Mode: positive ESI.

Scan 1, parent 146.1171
major: 84.0807 [C5H10N+ loss of C2H6O2], 87.0438 [C4H7O2+ loss of C3H9N], 146.1172 [precursor]
minor: 84.0440 [C4H6NO+ loss of C3H10O], 84.9591, 112.0220, 113.0285, 144.1020
Annotation: [M]+ of C7H16NO2; best candidate, uncertain: Acetylcholine, CC(=O)OCC[N+](C)(C)C. Estimated probability 0.57. It comes off at 0.2 min.
Structure candidates for C7H16NO2 [M]+, most likely first: Acetylcholine, CC(=O)OCC[N+](C)(C)C, p=0.57; Deoxycarnitine, C[N+](C)(C)CCCC(=O)O, p=0.09; none of these, p=0.34

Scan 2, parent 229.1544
major: 70.0652 [C4H8N+], 142.0858 [C7H12NO2+ loss of C4H9NO], 229.1540 [precursor]
minor: 84.0804 [C5H10N+], 84.9590, 88.0753 [C4H10NO+], 96.0804 [C6H10N+], 110.0705, 114.0557, 114.0928
Annotation: [M]+ of C11H21N2O3; best candidate, uncertain: Tmap, CC(C(=O)N1CCCC1C(=O)[O-])[N+](C)(C)C. Estimated probability 0.65. It comes off at 0.3 min.
Structure candidates, most likely first: Tmap, CC(C(=O)N1CCCC1C(=O)[O-])[N+](C)(C)C as [M]+, p=0.65; C[N+](C)(C)CCC(=O)N1CCCC1C(=O)O as [M]+ (in silico), p=0.03; none of these, p=0.32

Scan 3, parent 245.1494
major: 245.1490 [precursor]
minor: 70.0650 [C4H8N+], 84.0805 [C5H10N+], 100.0746 [C5H10NO+], 110.0689, 114.0554 [C5H8NO2+], 116.0704 [C5H10NO2+], 117.1042, 140.0697 [C7H10NO2+], 158.0803 [C7H12NO3+ loss of C4H9NO]
Annotation: Ion C11H21N2O4+, likely [M]+ of C11H21N2O4; structure open. Likely class: Carboxylic acids and derivatives. Estimated probability 0.89. It comes off at 0.3 min.
Structure candidates for C11H21N2O4 [M]+, most likely first: C[N+](C)(C)C(CO)C(=O)N1CCCC1C(=O)O (in silico), p=0.18; none of these, p=0.82

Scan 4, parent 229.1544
major: 142.0859 [C7H12NO2+ loss of C4H9NO], 229.1544 [precursor]
minor: 70.0658 [C4H8N+], 88.0755 [C4H10NO+], 96.0814 [C6H10N+], 114.0549 [C5H8NO2+], 116.0689, 124.0757 [C7H10NO+], 143.0893, 170.0813
Annotation: [M]+ of C11H21N2O3; best candidate, uncertain: Tmap, CC(C(=O)N1CCCC1C(=O)[O-])[N+](C)(C)C. Estimated probability 0.67. It comes off at 0.3 min.
Structure candidates, most likely first: Tmap, CC(C(=O)N1CCCC1C(=O)[O-])[N+](C)(C)C as [M]+, p=0.67; C[N+](C)(C)CCC(=O)N1CCCC1C(=O)O as [M]+ (in silico), p=0.03; none of these, p=0.30

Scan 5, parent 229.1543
major: 142.0857 [C7H12NO2+ loss of C4H9NO], 229.1542 [precursor]
minor: 70.0651 [C4H8N+], 96.0806 [C6H10N+], 114.0544 [C5H8NO2+], 114.0905 [C6H12NO+], 116.0699, 124.0754 [C7H10NO+], 143.0887, 170.0813
Annotation: [M]+ of C11H21N2O3; best candidate, uncertain: Tmap, CC(C(=O)N1CCCC1C(=O)[O-])[N+](C)(C)C. Estimated probability 0.69. It comes off at 0.4 min.
Structure candidates, most likely first: Tmap, CC(C(=O)N1CCCC1C(=O)[O-])[N+](C)(C)C as [M]+, p=0.69; C[N+](C)(C)CCC(=O)N1CCCC1C(=O)O as [M]+ (in silico), p=0.03; none of these, p=0.28

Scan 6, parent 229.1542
major: 70.0649 [C4H8N+], 142.0861 [C7H12NO2+ loss of C4H9NO], 229.1548 [precursor]
minor: 96.0807 [C6H10N+], 114.0544 [C5H8NO2+], 114.0919 [C6H12NO+], 116.0698 [C5H10NO2+], 124.0739, 143.0891, 170.0812
Annotation: [M]+ of C11H21N2O3; best candidate, uncertain: Tmap, CC(C(=O)N1CCCC1C(=O)[O-])[N+](C)(C)C. Estimated probability 0.68. It comes off at 0.4 min.
Structure candidates, most likely first: Tmap, CC(C(=O)N1CCCC1C(=O)[O-])[N+](C)(C)C as [M]+, p=0.68; C[N+](C)(C)CCC(=O)N1CCCC1C(=O)O as [M]+ (in silico), p=0.03; none of these, p=0.29

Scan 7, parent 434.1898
major: 127.0861 [C6H11N2O+], 169.0966 [C8H13N2O2+], 201.0701, 323.1567 [C12H27N4O2S2+], 392.1796, 434.1887 [precursor]
minor: 257.1977, 306.1331, 374.1682 [C15H28N5O2S2+ loss of C2H4O2], 416.1781 [C17H30N5O3S2+ loss of H2O]
Annotation: Ion C17H32N5O4S2+, likely [M+H]+ of C17H31N5O4S2; structure open. Likely class: Carboxylic acids and derivatives. Estimated probability 0.84. It comes off at 0.4 min.

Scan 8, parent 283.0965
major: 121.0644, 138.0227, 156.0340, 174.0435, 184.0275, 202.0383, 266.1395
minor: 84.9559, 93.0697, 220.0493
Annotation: Likely calcium adduct ion: CaC11H19N2O4+. A better scan would help confirm this. Estimated probability 0.77. It comes off at 0.6 min.

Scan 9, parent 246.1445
major: 86.0954 [C5H12N+], 87.0552 [C3H7N2O+], 110.0230 [C5H4NO2+], 113.1068 [C6H13N2+], 141.1028 [C7H13N2O+], 166.0863 [C9H12NO2+ loss of CH8N2O2]
minor: 70.0646 [C4H8N+], 85.0394 [C3H5N2O+], 116.0704 [C5H10NO2+], 155.1198
Annotation: Tentatively Asn-Leu, CC(C)CC(NC(=O)C(N)CC(N)=O)C(=O)O or a related isomer (C10H19N3O4, [M+H]+). Likely class: Carboxylic acids and derivatives. Estimated probability 0.63. It comes off at 0.6 min.
Structure candidates for C10H19N3O4 [M+H]+, most likely first: Asn-Leu, CC(C)CC(NC(=O)C(N)CC(N)=O)C(=O)O, p=0.63; Asparaginyl-Isoleucine, CCC(C)C(NC(=O)C(N)CC(N)=O)C(=O)O, p=0.04; none of these, p=0.33

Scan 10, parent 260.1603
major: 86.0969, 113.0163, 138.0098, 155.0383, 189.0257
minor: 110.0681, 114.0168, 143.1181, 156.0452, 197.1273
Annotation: The ion is C11H22N3O4+. A better scan would help confirm this. Some main peaks are unassigned, so the spectrum may be mixed. It comes off at 0.7 min.

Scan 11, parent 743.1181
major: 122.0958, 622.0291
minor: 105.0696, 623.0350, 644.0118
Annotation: Low-mass fragments fit 122.0958 C8H12N+, 105.0696 C8H9+. It comes off at 0.7 min.

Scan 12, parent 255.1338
major: 120.0802 [C8H10N+], 133.0865 [C6H13O3+], 148.1117 [C10H14N+], 175.1221 [C11H15N2+ loss of CH4O4]
minor: 84.0797 [C5H10N+], 121.0837, 134.0954 [C9H12N+], 149.1149, 158.0953 [C11H12N+ loss of CH7NO4], 166.0874
Annotation: Ion C12H19N2O4+, likely [M+H]+ of C12H18N2O4; structure open. Estimated probability 0.89. It comes off at 0.8 min.
Structure candidates for C12H18N2O4 [M+H]+, most likely first: pyrraline, NC(CCCCn1c(C=O)ccc1CO)C(=O)O, p=0.30; none of these, p=0.70

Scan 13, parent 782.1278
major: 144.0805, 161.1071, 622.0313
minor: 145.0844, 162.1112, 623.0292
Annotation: Low-mass fragments fit 161.1071 C10H13N2+, 144.0805 C10H10N+. It comes off at 1.2 min.

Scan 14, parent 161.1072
major: 115.0538 [C9H7+ loss of CH6N2], 117.0683, 143.0723 [C10H9N+•], 144.0802 [C10H10N+ loss of NH3]
minor: 91.0539 [C7H7+ loss of C3H6N2], 118.0699, 127.0535, 128.0528, 145.0826, 155.0596
Annotation: [M+H]+ of C10H12N2, probably Tryptamine, NCCc1c[nH]c2ccccc12. Likely class: Indoles and derivatives. Estimated probability 0.83. It comes off at 1.2 min.
Structure candidates for C10H12N2 [M+H]+, most likely first: Tryptamine, NCCc1c[nH]c2ccccc12, p=0.83; none of these, p=0.17

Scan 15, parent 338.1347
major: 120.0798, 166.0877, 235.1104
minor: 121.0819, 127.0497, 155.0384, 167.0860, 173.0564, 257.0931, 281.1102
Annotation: Low-mass fragments fit 127.0497 C5H7N2O2+, 120.0798 C8H10N+. It comes off at 1.2 min.

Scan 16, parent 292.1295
major: 144.0811 [C10H10N+], 146.0603 [C9H8NO+], 188.0707 [C11H10NO2+]
minor: 118.0639 [C8H8N+], 130.0638, 132.0782, 136.0756 [C8H10NO+], 159.0915 [C10H11N2+], 170.0592 [C11H8NO+], 189.0733
Annotation: Tentatively NC(CO)C(=O)NC(Cc1c[nH]c2ccccc12)C(=O)O or a related isomer (C14H17N3O4, [M+H]+). Likely class: Carboxylic acids and derivatives. Estimated probability 0.52. It comes off at 1.5 min.
Structure candidates for C14H17N3O4 [M+H]+, most likely first: NC(CO)C(=O)NC(Cc1c[nH]c2ccccc12)C(=O)O, p=0.40; none of these, p=0.60

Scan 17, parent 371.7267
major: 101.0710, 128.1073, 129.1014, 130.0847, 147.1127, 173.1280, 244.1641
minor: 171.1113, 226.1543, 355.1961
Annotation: Low-mass fragments fit 147.1127 C6H15N2O2+, 128.1073 C7H14NO+, 101.0710 C4H9N2O+. It comes off at 2.1 min.

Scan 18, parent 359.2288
major: 83.0606 [C4H7N2+], 132.1015 [C6H14NO2+], 138.0907 [C8H12NO+], 155.1172 [C8H15N2O+], 182.1283 [C9H16N3O+], 183.1122 [C9H15N2O2+], 200.1388 [C9H18N3O2+]
minor: 72.0800 [C4H10N+], 86.0967 [C5H12N+], 101.0698 [C4H9N2O+]
Annotation: Tentatively Gln-Val-Leu, CC(C)CC(NC(=O)C(NC(=O)C(N)CCC(N)=O)C(C)C)C(=O)O or a related isomer (C16H30N4O5, [M+H]+). Likely class: Carboxylic acids and derivatives. Estimated probability 0.52. It comes off at 2.2 min.
Structure candidates for C16H30N4O5 [M+H]+, most likely first: Gln-Val-Leu, CC(C)CC(NC(=O)C(NC(=O)C(N)CCC(N)=O)C(C)C)C(=O)O, p=0.37; Gln-Val-Ile, CCC(C)C(NC(=O)C(NC(=O)C(N)CCC(N)=O)C(C)C)C(=O)O, p=0.11; none of these, p=0.52

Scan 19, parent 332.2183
major: 128.1066 [C7H14NO+], 173.1284 [C8H17N2O2+], 187.1441 [C9H19N2O2+]
minor: 72.0790, 86.0956 [C5H12N+], 110.0720, 110.0960 [C7H12N+], 129.1025 [C6H13N2O+], 142.1217 [C8H16NO+], 174.1292
Annotation: Ion C15H30N3O5+, likely [M+H]+ of C15H29N3O5; structure open. Likely class: Carboxylic acids and derivatives. Estimated probability 0.99. It comes off at 2.4 min.
Structure candidates for C15H29N3O5 [M+H]+, most likely first: Thr-Val-Ile, CCC(C)C(NC(=O)C(NC(=O)C(N)C(C)O)C(C)C)C(=O)O, p=0.19; Thr-Val-Leu, CC(C)CC(NC(=O)C(NC(=O)C(N)C(C)O)C(C)C)C(=O)O, p=0.17; none of these, p=0.64

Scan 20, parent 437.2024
major: 195.0762 [C9H11N2O3+], 223.0709 [C10H11N2O4+]
minor: 116.0713 [C5H10NO2+], 161.0707, 166.0517, 196.0779, 213.0880, 224.0737, 232.1453, 294.1443 [C14H20N3O4+]
Annotation: Tentative composition C20H29N4O7+. Estimated probability 0.58. It comes off at 2.5 min.

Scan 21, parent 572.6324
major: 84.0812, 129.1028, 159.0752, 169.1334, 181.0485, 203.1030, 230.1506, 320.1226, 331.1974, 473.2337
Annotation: Low-mass fragments fit 169.1334 C9H17N2O+, 159.0752 C6H11N2O3+, 84.0812 C5H10N+. It comes off at 2.5 min.

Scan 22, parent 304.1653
major: 130.0643 [C9H8N+], 132.0800 [C9H10N+], 144.0796 [C10H10N+], 146.0597 [C9H8NO+], 159.0916 [C10H11N2+], 160.0954, 170.0596 [C11H8NO+], 188.0711 [C11H10NO2+]
minor: 72.0801 [C4H10N+], 86.0960 [C5H12N+]
Annotation: Tentatively Val-trp, CC(C)C(N)C(=O)NC(Cc1c[nH]c2ccccc12)C(=O)O or a related isomer (C16H21N3O3, [M+H]+). Likely class: Carboxylic acids and derivatives. Estimated probability 0.60. It comes off at 2.6 min.
Structure candidates for C16H21N3O3 [M+H]+, most likely first: Val-trp, CC(C)C(N)C(=O)NC(Cc1c[nH]c2ccccc12)C(=O)O, p=0.60; 2-(2-aminopentanoylamino)-3-(1H-indol-3-yl)propanoic acid, CCCC(N)C(=O)NC(Cc1c[nH]c2ccccc12)C(=O)O, p=0.07; tryptophylvaline, CC(C)C(NC(=O)C(N)Cc1c[nH]c2ccccc12)C(=O)O, p=0.04; none of these, p=0.29

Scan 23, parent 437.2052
major: 120.0799 [C8H10N+], 195.0773, 223.0717 [C10H11N2O4+]
minor: 86.0982, 116.0699 [C5H10NO2+], 129.1025 [C6H13N2O+], 159.1140, 224.0718, 244.1649 [C11H22N3O3+], 314.1960
Annotation: Tentative composition C20H29N4O7+. Estimated probability 0.58. It comes off at 2.6 min.

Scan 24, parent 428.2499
major: 116.0701 [C5H10NO2+], 129.1021 [C6H13N2O+], 157.0974 [C7H13N2O2+], 214.1182 [C9H16N3O3+], 285.1901 [C13H25N4O3+]
minor: 72.0808 [C4H10N+], 86.0968 [C5H12N+], 183.1483 [C10H19N2O+], 213.1236 [C10H17N2O3+], 267.1807
Annotation: Tentatively CC(C)C(NC(=O)CN)C(=O)NCC(=O)NC(C(=O)N1CCCC1C(=O)O)C(C)C or a related isomer (C19H33N5O6, [M+H]+). Likely class: Polypeptides. Estimated probability 0.60. It comes off at 2.6 min.
Structure candidates for C19H33N5O6 [M+H]+, most likely first: CC(C)C(NC(=O)CN)C(=O)NCC(=O)NC(C(=O)N1CCCC1C(=O)O)C(C)C, p=0.60; none of these, p=0.40

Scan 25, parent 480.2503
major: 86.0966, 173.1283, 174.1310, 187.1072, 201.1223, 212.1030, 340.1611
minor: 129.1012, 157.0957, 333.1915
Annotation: Low-mass fragments fit 173.1283 C8H17N2O2+, 86.0966 C5H12N+. It comes off at 2.9 min.

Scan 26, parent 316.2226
major: 86.0961 [C5H12N+], 149.0577 [C7H7N3O+•], 157.1322 [C8H17N2O+]
minor: 87.0994, 105.0321, 120.0808 [C8H10N+], 132.1006, 185.1291, 188.0687, 314.1882
Annotation: Ion C15H30N3O4+, likely [M+H]+ of C15H29N3O4; structure open. A better scan would help confirm this. Estimated probability 0.89. It comes off at 3.1 min.
Structure candidates for C15H29N3O4 [M+H]+, most likely first: Ala-Leu-Leu, CC(C)CC(NC(=O)C(CC(C)C)NC(=O)C(C)N)C(=O)O, p=0.10; Ala-Leu-Ile, CCC(C)C(NC(=O)C(CC(C)C)NC(=O)C(C)N)C(=O)O, p=0.04; Ala-Ile-Ile, CCC(C)C(NC(=O)C(NC(=O)C(C)N)C(C)CC)C(=O)O, p=0.03; Ala-Ile-Leu, CCC(C)C(NC(=O)C(C)N)C(=O)NC(CC(C)C)C(=O)O, p=0.03; none of these, p=0.80

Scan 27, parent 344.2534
major: 72.0803 [C4H10N+], 86.0958 [C5H12N+], 185.1639 [C10H21N2O+]
minor: 70.0668, 87.0989, 186.1680, 204.0613, 213.1597 [C11H21N2O2+], 231.1665, 245.1838
Annotation: Tentatively Val-Leu-Ile, CCC(C)C(NC(=O)C(CC(C)C)NC(=O)C(N)C(C)C)C(=O)O or a related isomer (C17H33N3O4, [M+H]+). Likely class: Polypeptides. Estimated probability 0.51. It comes off at 3.2 min.
Structure candidates for C17H33N3O4 [M+H]+, most likely first: Val-Ile-Ile, CCC(C)C(NC(=O)C(NC(=O)C(N)C(C)C)C(C)CC)C(=O)O, p=0.06; Val-Ile-Leu, CCC(C)C(NC(=O)C(N)C(C)C)C(=O)NC(CC(C)C)C(=O)O, p=0.04; Val-Leu-Ile, CCC(C)C(NC(=O)C(CC(C)C)NC(=O)C(N)C(C)C)C(=O)O, p=0.03; none of these, p=0.87

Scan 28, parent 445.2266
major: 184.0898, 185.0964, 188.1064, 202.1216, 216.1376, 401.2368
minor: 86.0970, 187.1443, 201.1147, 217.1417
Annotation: Losses from the precursor: CO2 to 401.2368. Low-mass fragments fit 86.0970 C5H12N+. Ranked ion formulas (unconfirmed): C23H33N4O3S+ (83% of fragment height). It comes off at 3.2 min.

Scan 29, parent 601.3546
major: 167.0695 [C9H11O3+], 181.0491 [C9H9O4+], 199.1797 [C11H23N2O+]
minor: 86.0957 [C5H12N+], 182.0526, 209.0807, 227.1737, 246.1445 [C10H20N3O4+], 294.1458, 358.1623
Annotation: Ion C27H49N6O9+, likely [M+H]+ of C27H48N6O9; structure open. A better scan would help confirm this. Estimated probability 0.89. It comes off at 3.3 min.

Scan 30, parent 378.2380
major: 72.0814 [C4H10N+], 86.0958 [C5H12N+], 120.0804 [C8H10N+], 166.0860 [C9H12NO2+], 185.1633
minor: 110.0714 [C5H8N3+], 116.0706 [C5H10NO2+], 186.1665, 213.1564, 265.1523
Annotation: Tentatively Val-Ile-Phe, CCC(C)C(NC(=O)C(N)C(C)C)C(=O)NC(Cc1ccccc1)C(=O)O or a related isomer (C20H31N3O4, [M+H]+). Likely class: Polypeptides. Estimated probability 0.52. It comes off at 3.3 min.
Structure candidates for C20H31N3O4 [M+H]+, most likely first: Val-Leu-Phe, CC(C)CC(NC(=O)C(N)C(C)C)C(=O)NC(Cc1ccccc1)C(=O)O, p=0.19; Val-Ile-Phe, CCC(C)C(NC(=O)C(N)C(C)C)C(=O)NC(Cc1ccccc1)C(=O)O, p=0.08; none of these, p=0.73

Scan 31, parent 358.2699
major: 86.0960 [C5H12N+], 199.1793 [C11H23N2O+], 245.1846 [C12H25N2O3+]
minor: 110.0687, 130.0650 [C9H8N+], 132.0979, 165.0891 [C8H11N3O+•], 181.0480, 200.1832, 342.1382
Annotation: Ion C18H36N3O4+, likely [M+H]+ of C18H35N3O4; structure open. Estimated probability 0.95. It comes off at 3.4 min.
Structure candidates for C18H35N3O4 [M+H]+, most likely first: Leu-leu-leu, CC(C)CC(N)C(=O)NC(CC(C)C)C(=O)NC(CC(C)C)C(=O)O, p=0.15; Ile-Ile-Ile, CCC(C)C(N)C(=O)NC(C(=O)NC(C(=O)O)C(C)CC)C(C)CC, p=0.04; none of these, p=0.81

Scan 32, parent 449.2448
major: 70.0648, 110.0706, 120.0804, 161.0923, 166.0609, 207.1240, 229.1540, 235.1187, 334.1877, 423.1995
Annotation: Likely magnesium adduct ion: MgC17H37N4O8+. Estimated probability 0.81. It comes off at 3.5 min.

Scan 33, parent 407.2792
major: 133.1009 [C10H13+], 159.1173 [C12H15+], 197.1313 [C15H17+], 199.1471 [C15H19+], 213.1631 [C16H21+], 243.1373, 307.2418 [C23H31+], 325.2519 [C23H33O+ loss of CH6O4], 335.2366 [C24H31O+ loss of H8O4], 353.2466 [C24H33O2+ loss of 3 H2O]
Annotation: [M+H]+ of C24H38O5, probably 3-alpha-7-beta-12-keto, CC(CCC(=O)O)C1CCC2C3C(O)CC4CC(O)CCC4(C)C3CC(=O)C12C. Likely class: Steroids and steroid derivatives. Estimated probability 0.78. It comes off at 4.0 min.
Structure candidates for C24H38O5 [M+H]+, most likely first: 3-alpha-7-beta-12-keto, CC(CCC(=O)O)C1CCC2C3C(O)CC4CC(O)CCC4(C)C3CC(=O)C12C, p=0.78; CC(CCC(=O)O)C1CC(=O)C2C3CCC4CC(O)CCC4(C)C3CC(O)C12C, p=0.03; none of these, p=0.19

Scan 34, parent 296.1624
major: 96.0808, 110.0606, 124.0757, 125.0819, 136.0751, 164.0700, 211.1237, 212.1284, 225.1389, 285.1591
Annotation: Low-mass fragments fit 124.0757 C7H10NO+, 110.0606 C6H8NO+, 96.0808 C6H10N+. It comes off at 4.1 min.

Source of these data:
Sample origin: Acinonyx jubatus
MS platform: maXis
Sample metadata: extract: 50% methanol; material: feces; treatment: beef-only diet; method: C18 UHPLC, maXis Q-TOF, positive mode
Project: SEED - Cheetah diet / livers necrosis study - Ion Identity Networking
